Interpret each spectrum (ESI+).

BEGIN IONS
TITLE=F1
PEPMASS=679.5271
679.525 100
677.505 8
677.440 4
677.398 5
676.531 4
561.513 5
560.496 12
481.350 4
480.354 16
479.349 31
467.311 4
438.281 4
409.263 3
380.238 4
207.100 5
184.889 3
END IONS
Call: Ion formula probably C42H72NaO5+. This scan alone may not settle the call. RT = 10.6 min

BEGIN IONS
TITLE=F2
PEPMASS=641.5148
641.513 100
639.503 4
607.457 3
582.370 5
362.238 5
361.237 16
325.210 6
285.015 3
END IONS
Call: Ion formula probably C41H69O5+. This scan alone may not settle the call. RT = 11.0 min

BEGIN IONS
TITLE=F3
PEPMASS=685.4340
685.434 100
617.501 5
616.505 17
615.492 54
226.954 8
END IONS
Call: Ion formula probably C42H63NaO4P+. Another ion of the same compound would help confirm this. RT = 11.1 min

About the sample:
Source: Homo sapiens
MS platform: maXis
Preparation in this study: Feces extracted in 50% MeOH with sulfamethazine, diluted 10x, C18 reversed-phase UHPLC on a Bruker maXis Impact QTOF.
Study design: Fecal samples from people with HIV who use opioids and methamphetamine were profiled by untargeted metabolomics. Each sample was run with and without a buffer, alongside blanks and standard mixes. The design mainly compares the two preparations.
Treatment: with buffer
Clinical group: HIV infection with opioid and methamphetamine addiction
Extract: 50% methanol
Material: feces
Method: C18 RP-UHPLC, Bruker maXis Impact
Study: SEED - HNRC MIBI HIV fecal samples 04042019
Tags: CMI, SEED, HIV, fecal, Human
MassIVE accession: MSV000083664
